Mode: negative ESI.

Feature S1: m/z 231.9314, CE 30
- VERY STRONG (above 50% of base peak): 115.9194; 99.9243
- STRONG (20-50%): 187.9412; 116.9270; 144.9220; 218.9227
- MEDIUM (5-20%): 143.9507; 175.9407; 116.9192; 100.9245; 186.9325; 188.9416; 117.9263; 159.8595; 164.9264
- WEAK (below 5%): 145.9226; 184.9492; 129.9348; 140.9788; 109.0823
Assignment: Reads as inorganic or metal-containing ion. RT = 24.9 min

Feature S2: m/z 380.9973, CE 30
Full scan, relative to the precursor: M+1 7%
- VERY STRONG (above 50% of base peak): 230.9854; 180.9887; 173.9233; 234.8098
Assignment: Reads as inorganic or metal-containing ion. RT = 23.9 min

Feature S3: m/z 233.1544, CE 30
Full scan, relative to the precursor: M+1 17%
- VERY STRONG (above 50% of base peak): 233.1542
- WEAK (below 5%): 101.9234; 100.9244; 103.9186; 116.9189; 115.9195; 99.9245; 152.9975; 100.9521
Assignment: Reads as inorganic or metal-containing ion. RT = 24.9 min

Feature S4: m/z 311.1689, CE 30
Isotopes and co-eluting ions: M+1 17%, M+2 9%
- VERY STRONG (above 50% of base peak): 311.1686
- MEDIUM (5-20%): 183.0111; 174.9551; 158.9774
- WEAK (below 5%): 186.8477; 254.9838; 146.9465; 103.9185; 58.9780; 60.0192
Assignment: The ion is C17H27O3S-. A better scan would help confirm this. RT = 25.1 min

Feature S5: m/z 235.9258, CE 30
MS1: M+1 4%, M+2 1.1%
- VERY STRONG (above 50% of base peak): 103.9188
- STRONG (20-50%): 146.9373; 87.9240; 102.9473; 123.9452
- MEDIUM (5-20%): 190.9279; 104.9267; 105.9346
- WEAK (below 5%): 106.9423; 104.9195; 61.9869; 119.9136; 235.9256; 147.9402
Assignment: Reads as inorganic or metal-containing ion. RT = 24.3 min

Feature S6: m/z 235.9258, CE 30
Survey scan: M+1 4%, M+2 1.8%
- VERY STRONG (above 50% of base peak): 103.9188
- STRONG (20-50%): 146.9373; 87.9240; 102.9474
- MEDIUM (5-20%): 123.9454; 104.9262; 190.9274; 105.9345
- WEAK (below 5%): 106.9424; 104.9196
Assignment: Reads as inorganic or metal-containing ion. RT = 24.9 min

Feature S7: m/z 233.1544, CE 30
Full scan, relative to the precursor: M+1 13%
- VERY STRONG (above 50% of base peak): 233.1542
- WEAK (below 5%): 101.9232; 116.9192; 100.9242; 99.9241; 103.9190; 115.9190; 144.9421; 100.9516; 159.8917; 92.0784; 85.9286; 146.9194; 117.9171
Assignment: Reads as inorganic or metal-containing ion. RT = 24.4 min

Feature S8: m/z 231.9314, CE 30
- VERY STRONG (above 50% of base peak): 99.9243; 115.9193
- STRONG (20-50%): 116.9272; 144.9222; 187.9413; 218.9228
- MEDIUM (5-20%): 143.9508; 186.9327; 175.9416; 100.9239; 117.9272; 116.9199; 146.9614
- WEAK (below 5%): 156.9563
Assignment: Reads as inorganic or metal-containing ion. RT = 24.4 min

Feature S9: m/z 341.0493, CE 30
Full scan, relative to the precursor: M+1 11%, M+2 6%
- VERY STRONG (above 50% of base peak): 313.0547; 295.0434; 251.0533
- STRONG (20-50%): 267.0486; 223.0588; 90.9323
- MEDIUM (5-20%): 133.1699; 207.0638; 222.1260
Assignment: Precursor loses CO to 313.0547, CH2O2 to 295.0434, C2H2O3 to 267.0486. Ranked ion formulas (unconfirmed): C10H17N2O7S2-, score 0.16. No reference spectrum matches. RT = 24.9 min

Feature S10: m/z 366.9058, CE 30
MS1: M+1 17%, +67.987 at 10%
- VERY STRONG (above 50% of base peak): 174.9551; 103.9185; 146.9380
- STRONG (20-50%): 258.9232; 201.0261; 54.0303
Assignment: Reads as inorganic or metal-containing ion. RT = 24.4 min

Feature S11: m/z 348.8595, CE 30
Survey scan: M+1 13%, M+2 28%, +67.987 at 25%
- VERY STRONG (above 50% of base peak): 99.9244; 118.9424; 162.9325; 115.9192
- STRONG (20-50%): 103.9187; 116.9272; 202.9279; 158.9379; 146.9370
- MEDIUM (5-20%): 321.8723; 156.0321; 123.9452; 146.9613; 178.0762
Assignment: Reads as inorganic or metal-containing ion. RT = 24.0 min

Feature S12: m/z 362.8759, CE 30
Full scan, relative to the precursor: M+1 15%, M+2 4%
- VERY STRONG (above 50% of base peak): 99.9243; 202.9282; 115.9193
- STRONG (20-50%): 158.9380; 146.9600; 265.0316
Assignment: Reads as inorganic or metal-containing ion. RT = 25.1 min

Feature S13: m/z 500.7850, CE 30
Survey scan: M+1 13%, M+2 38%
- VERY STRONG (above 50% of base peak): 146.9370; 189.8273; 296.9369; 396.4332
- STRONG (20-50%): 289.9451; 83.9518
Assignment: Reads as inorganic or metal-containing ion. RT = 23.8 min

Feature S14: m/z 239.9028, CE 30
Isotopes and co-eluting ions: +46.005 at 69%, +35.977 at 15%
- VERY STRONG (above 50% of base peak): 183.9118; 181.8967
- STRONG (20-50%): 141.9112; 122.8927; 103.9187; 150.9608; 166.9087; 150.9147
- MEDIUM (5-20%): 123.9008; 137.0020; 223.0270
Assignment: Reads as inorganic or metal-containing ion. RT = 23.9 min

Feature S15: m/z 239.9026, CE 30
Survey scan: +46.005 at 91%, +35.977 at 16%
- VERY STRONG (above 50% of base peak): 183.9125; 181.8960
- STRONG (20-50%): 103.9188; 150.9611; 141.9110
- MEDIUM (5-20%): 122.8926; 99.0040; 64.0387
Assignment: Reads as inorganic or metal-containing ion. RT = 24.4 min

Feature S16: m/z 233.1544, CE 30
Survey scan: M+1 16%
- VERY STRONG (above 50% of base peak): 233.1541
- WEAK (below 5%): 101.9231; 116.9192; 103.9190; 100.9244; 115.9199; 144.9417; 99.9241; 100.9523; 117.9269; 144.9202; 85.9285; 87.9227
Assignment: Reads as inorganic or metal-containing ion. RT = 24.1 min

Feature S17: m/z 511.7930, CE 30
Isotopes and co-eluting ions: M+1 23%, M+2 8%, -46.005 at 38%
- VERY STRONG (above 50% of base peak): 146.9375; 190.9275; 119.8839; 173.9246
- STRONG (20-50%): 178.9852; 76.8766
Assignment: Reads as inorganic or metal-containing ion. RT = 24.0 min

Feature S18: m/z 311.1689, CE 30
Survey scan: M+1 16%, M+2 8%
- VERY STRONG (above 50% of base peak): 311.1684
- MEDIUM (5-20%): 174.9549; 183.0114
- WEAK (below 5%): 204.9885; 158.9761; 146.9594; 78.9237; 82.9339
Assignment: Ion formula probably C17H27O3S-. The call may need more than this one scan. RT = 24.8 min

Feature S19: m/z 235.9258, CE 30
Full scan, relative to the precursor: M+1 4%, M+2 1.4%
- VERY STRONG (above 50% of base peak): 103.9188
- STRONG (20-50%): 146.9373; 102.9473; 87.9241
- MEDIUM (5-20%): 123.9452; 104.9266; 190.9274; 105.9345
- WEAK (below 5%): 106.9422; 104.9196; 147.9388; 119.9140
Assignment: Reads as inorganic or metal-containing ion. RT = 24.0 min

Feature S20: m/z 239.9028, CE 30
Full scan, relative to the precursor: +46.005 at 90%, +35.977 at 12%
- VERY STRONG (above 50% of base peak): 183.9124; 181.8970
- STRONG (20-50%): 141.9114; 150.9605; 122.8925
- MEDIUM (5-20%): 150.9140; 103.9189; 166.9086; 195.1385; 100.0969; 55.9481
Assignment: Reads as inorganic or metal-containing ion. RT = 24.1 min

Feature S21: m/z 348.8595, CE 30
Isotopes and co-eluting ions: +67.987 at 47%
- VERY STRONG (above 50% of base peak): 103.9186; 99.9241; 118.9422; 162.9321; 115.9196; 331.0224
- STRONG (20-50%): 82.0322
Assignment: Reads as inorganic or metal-containing ion. RT = 24.8 min

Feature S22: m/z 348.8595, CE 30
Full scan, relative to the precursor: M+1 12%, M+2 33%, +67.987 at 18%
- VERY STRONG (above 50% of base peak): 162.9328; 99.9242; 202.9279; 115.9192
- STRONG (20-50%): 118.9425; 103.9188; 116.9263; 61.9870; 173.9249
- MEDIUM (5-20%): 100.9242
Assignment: Reads as inorganic or metal-containing ion. RT = 24.3 min

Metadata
Organism listed for the study: Reticulitermes speratus
MS platform: Q Exactive
This injection: isolate: QF_MT552; organism: Reticulitermes speratus; tissue: Queen food
Accession: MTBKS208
